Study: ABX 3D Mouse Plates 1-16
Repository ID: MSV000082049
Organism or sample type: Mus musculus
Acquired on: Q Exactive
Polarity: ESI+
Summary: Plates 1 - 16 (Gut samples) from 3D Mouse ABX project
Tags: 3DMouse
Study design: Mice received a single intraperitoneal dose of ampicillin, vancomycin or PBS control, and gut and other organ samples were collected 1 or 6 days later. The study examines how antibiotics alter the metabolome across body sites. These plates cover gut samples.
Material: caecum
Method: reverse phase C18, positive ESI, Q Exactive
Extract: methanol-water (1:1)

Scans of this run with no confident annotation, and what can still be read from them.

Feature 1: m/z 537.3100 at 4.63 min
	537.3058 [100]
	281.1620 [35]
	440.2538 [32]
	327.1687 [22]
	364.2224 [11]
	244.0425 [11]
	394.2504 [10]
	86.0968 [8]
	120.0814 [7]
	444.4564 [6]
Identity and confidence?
Small ions: 120.0814 C8H10N+, 86.0968 C5H12N+. Often a marker: 120.0814 (phenylalanine immonium), 86.0968 (leucine or isoleucine immonium); isomers are possible.

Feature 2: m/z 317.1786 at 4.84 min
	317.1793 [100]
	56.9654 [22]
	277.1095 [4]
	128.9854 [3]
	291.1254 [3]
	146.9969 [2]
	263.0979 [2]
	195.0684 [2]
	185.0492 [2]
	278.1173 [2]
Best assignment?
No confident match or formula.

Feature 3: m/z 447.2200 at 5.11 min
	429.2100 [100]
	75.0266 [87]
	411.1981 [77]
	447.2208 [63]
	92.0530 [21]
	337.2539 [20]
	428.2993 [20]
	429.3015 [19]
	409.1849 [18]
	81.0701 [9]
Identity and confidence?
Losses from the precursor: H2O to 429.2100. Small ions: 81.0701 C6H9+.

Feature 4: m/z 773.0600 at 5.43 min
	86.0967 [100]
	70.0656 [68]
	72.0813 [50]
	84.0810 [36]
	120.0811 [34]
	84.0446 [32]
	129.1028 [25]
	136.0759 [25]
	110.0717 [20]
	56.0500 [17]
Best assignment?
Small ions: 136.0759 C8H10NO+, 129.1028 C6H13N2O+, 120.0811 C8H10N+, 110.0717 C5H8N3+, 86.0967 C5H12N+, 84.0810 C5H10N+, 84.0446 C4H6NO+, 72.0813 C4H10N+, 70.0656 C4H8N+, 56.0500 C3H6N+. Often a marker: 136.0759 (tyrosine immonium), 120.0811 (phenylalanine immonium), 110.0717 (histidine immonium); isomers are possible.

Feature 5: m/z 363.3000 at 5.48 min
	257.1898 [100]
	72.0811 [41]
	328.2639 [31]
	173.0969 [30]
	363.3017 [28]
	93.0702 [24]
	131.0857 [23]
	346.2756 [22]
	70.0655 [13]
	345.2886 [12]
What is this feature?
Tentative composition C22H39N2O2+. Confidence 0.89.
Fragment ions: 70.0655 = C4H8N+ | 72.0811 = C4H10N+ | 93.0702 = C7H9+ | 131.0857 = C10H11+ | 173.0969 = C12H13O+ | 328.2639 = C22H34NO+ (loss of H2O + NH3) | 346.2756 = C22H36NO2+ (loss of NH3) | 363.3017 = C22H39N2O2+ precursor

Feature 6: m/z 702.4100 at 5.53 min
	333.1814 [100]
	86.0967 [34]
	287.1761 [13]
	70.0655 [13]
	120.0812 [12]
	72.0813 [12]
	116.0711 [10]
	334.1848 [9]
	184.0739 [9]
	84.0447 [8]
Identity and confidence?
Small ions: 120.0812 C8H10N+, 116.0711 C5H10NO2+, 86.0967 C5H12N+, 84.0447 C4H6NO+, 72.0813 C4H10N+, 70.0655 C4H8N+.

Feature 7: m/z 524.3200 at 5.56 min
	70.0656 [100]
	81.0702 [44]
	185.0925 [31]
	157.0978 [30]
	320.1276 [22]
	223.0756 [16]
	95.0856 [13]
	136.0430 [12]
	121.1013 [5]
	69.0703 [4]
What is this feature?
Small ions: 157.0978 C7H13N2O2+, 95.0856 C7H11+, 81.0702 C6H9+, 70.0656 C4H8N+. Often a marker: 70.0656 (proline immonium); isomers are possible.

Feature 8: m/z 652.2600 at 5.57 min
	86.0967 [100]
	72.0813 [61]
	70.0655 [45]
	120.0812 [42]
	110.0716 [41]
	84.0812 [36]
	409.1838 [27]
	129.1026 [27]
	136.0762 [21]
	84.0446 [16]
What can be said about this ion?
Small ions: 136.0762 C8H10NO+, 129.1026 C6H13N2O+, 120.0812 C8H10N+, 110.0716 C5H8N3+, 86.0967 C5H12N+, 84.0812 C5H10N+, 84.0446 C4H6NO+, 72.0813 C4H10N+, 70.0655 C4H8N+. Often a marker: 136.0762 (tyrosine immonium), 120.0812 (phenylalanine immonium), 110.0716 (histidine immonium); isomers are possible.

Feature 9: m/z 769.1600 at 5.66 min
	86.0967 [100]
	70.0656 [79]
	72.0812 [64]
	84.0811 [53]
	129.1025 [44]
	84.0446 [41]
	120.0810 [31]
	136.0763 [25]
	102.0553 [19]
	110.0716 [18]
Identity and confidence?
Small ions: 136.0763 C8H10NO+, 129.1025 C6H13N2O+, 120.0810 C8H10N+, 110.0716 C5H8N3+, 102.0553 C4H8NO2+, 86.0967 C5H12N+, 84.0811 C5H10N+, 84.0446 C4H6NO+, 72.0812 C4H10N+, 70.0656 C4H8N+. Often a marker: 136.0763 (tyrosine immonium), 120.0810 (phenylalanine immonium), 110.0716 (histidine immonium); isomers are possible.

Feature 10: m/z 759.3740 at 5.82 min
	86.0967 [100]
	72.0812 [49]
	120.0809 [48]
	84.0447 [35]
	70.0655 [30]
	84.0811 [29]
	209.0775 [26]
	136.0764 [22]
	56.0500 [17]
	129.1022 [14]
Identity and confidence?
Small ions: 136.0764 C8H10NO+, 129.1022 C6H13N2O+, 120.0809 C8H10N+, 86.0967 C5H12N+, 84.0811 C5H10N+, 84.0447 C4H6NO+, 72.0812 C4H10N+, 70.0655 C4H8N+, 56.0500 C3H6N+. Often a marker: 136.0764 (tyrosine immonium), 120.0809 (phenylalanine immonium), 84.0811 (lysine or pipecolate immonium); isomers are possible.

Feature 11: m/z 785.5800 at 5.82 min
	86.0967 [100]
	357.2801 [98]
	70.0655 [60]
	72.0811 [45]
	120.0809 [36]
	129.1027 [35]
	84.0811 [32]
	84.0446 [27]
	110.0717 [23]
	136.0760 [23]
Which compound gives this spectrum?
Small ions: 136.0760 C8H10NO+, 129.1027 C6H13N2O+, 120.0809 C8H10N+, 110.0717 C5H8N3+, 86.0967 C5H12N+, 84.0811 C5H10N+, 84.0446 C4H6NO+, 72.0811 C4H10N+, 70.0655 C4H8N+. Often a marker: 136.0760 (tyrosine immonium), 120.0809 (phenylalanine immonium), 110.0717 (histidine immonium); isomers are possible.

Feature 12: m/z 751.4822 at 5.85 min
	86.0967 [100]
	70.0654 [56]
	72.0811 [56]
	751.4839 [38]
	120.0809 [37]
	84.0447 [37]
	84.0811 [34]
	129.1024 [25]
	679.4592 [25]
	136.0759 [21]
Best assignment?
Candidate ion formulas, none certain: C34H67N6O12+ 0.17. Small ions: 136.0759 C8H10NO+, 129.1024 C6H13N2O+, 120.0809 C8H10N+, 86.0967 C5H12N+, 84.0811 C5H10N+, 84.0447 C4H6NO+, 72.0811 C4H10N+, 70.0654 C4H8N+. Often a marker: 136.0759 (tyrosine immonium), 120.0809 (phenylalanine immonium), 86.0967 (leucine or isoleucine immonium); isomers are possible.

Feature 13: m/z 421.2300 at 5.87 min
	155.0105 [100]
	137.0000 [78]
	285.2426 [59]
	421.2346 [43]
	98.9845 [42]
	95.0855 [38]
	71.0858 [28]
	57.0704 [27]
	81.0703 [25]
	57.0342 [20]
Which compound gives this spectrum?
Small ions: 95.0855 C7H11+, 81.0703 C6H9+, 71.0858 C5H11+, 57.0704 C4H9+, 57.0342 C3H5O+.

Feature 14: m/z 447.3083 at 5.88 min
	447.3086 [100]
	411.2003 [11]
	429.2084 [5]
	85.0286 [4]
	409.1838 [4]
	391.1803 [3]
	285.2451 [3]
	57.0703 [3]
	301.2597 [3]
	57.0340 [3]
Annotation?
Tentative composition C25H44NaO5+. Another ion of the same compound would help confirm this.

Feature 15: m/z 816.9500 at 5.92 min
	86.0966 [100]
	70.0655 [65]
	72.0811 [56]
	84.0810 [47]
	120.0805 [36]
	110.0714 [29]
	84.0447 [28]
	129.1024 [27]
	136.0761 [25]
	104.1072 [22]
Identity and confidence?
Small ions: 136.0761 C8H10NO+, 129.1024 C6H13N2O+, 120.0805 C8H10N+, 110.0714 C5H8N3+, 104.1072 C5H14NO+, 86.0966 C5H12N+, 84.0810 C5H10N+, 84.0447 C4H6NO+, 72.0811 C4H10N+, 70.0655 C4H8N+. Often a marker: 136.0761 (tyrosine immonium), 120.0805 (phenylalanine immonium), 110.0714 (histidine immonium); isomers are possible.

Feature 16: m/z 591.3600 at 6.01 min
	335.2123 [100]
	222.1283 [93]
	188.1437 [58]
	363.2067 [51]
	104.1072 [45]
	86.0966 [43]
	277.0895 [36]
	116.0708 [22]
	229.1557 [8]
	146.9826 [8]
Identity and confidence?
Small ions: 116.0708 C5H10NO2+, 104.1072 C5H14NO+, 86.0966 C5H12N+. Often a marker: 104.1072 (choline), 86.0966 (leucine or isoleucine immonium); isomers are possible.

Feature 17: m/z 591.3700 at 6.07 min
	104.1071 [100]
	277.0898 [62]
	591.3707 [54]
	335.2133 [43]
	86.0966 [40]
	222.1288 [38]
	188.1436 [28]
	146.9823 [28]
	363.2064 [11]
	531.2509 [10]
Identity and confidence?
Small ions: 104.1071 C5H14NO+, 86.0966 C5H12N+. Often a marker: 104.1071 (choline), 86.0966 (leucine or isoleucine immonium); isomers are possible.

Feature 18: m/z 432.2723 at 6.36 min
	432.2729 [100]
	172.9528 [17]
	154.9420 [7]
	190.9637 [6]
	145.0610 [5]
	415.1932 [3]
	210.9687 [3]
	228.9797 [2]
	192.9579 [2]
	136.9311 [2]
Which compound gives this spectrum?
Composition C23H39NNaO5+; not identified further. Another ion of the same compound would help confirm this.

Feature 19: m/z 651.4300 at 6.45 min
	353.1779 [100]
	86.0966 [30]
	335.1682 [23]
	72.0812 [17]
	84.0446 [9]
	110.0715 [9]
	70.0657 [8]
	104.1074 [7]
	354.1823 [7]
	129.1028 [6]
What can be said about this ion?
Small ions: 129.1028 C6H13N2O+, 110.0715 C5H8N3+, 104.1074 C5H14NO+, 86.0966 C5H12N+, 84.0446 C4H6NO+, 72.0812 C4H10N+, 70.0657 C4H8N+. Often a marker: 86.0966 (leucine or isoleucine immonium); isomers are possible.

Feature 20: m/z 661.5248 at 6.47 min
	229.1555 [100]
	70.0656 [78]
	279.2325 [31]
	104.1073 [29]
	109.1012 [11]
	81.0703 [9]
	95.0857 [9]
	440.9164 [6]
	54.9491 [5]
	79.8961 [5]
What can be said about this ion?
Small ions: 109.1012 C8H13+, 104.1073 C5H14NO+, 95.0857 C7H11+, 81.0703 C6H9+, 70.0656 C4H8N+. Often a marker: 104.1073 (choline), 70.0656 (proline immonium); isomers are possible.

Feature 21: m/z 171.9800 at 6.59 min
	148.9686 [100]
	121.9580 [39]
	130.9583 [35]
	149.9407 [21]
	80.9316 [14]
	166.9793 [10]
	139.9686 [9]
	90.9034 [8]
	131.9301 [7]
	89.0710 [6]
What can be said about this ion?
Reads as inorganic or metal-containing ion. Confidence 0.80.

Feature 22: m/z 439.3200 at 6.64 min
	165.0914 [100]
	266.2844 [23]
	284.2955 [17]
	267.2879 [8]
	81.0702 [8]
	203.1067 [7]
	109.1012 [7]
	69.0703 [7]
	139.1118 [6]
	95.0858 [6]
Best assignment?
Tentative composition C29H43O3+. A better scan would help confirm this. Confidence 0.65.
Fragment ions: 69.0703 = C5H9+ | 81.0702 = C6H9+ | 95.0858 = C7H11+ | 109.1012 = C8H13+ | 139.1118 = C9H15O+ | 165.0914 = C10H13O2+ | 203.1067 = C13H15O2+

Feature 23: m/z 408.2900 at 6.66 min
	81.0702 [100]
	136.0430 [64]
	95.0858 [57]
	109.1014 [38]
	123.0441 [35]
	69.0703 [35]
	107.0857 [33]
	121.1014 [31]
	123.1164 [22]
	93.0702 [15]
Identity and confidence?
Small ions: 123.0441 C7H7O2+, 121.1014 C9H13+, 109.1014 C8H13+, 107.0857 C8H11+, 95.0858 C7H11+, 93.0702 C7H9+, 81.0702 C6H9+, 69.0703 C5H9+.

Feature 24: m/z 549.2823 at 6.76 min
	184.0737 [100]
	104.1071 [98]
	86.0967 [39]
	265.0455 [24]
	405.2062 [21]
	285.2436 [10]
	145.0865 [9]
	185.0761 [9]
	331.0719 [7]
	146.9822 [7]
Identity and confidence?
Small ions: 145.0865 C7H13O3+, 104.1071 C5H14NO+, 86.0967 C5H12N+. Often a marker: 104.1071 (choline); isomers are possible.

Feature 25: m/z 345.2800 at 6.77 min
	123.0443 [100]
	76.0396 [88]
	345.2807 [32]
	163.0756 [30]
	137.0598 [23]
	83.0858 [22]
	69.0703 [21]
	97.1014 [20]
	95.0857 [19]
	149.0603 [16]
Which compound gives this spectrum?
Tentative composition C23H37O2+. A better scan would help confirm this. Confidence 0.74.
Fragment ions: 69.0703 = C5H9+ | 83.0858 = C6H11+ | 95.0857 = C7H11+ | 97.1014 = C7H13+ | 123.0443 = C7H7O2+ | 137.0598 = C8H9O2+ | 149.0603 = C9H9O2+ | 163.0756 = C10H11O2+ | 345.2807 = C23H37O2+ precursor

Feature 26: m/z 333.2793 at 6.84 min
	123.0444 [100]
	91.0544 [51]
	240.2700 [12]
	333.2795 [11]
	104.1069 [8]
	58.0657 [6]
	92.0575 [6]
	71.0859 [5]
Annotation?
Tentative composition C22H37O2+. Confidence 0.73.
Fragment ions: 71.0859 = C5H11+ | 91.0544 = C7H7+ | 123.0444 = C7H7O2+ | 333.2795 = C22H37O2+ precursor

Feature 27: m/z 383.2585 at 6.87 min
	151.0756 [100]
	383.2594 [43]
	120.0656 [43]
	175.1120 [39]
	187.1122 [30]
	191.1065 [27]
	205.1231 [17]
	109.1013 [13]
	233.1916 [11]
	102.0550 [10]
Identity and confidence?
Tentative composition C25H35O3+. Likely class: Prenol lipids. Confidence 0.90.
Fragment ions: 109.1013 = C8H13+ | 151.0756 = C9H11O2+ | 175.1120 = C12H15O+ | 187.1122 = C13H15O+ | 191.1065 = C12H15O2+ | 205.1231 = C13H17O2+ | 383.2594 = C25H35O3+ precursor

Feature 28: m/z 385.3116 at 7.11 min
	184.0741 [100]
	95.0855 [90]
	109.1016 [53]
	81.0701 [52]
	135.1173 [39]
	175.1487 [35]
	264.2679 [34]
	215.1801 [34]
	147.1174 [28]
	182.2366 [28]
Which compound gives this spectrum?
Small ions: 147.1174 C11H15+, 135.1173 C10H15+, 109.1016 C8H13+, 95.0855 C7H11+, 81.0701 C6H9+.

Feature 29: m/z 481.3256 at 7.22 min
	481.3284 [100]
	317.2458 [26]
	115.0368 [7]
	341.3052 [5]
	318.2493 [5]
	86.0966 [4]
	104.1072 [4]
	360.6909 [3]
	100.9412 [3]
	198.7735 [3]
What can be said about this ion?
Small ions: 104.1072 C5H14NO+, 86.0966 C5H12N+. Often a marker: 104.1072 (choline), 86.0966 (leucine or isoleucine immonium); isomers are possible.

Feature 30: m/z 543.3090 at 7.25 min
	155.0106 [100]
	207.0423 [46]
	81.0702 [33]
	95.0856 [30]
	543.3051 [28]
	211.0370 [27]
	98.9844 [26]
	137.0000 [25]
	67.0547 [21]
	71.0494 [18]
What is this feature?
Candidate ion formulas, none certain: C28H48O8P+ 0.36. Small ions: 95.0856 C7H11+, 81.0702 C6H9+, 71.0494 C4H7O+, 67.0547 C5H7+.
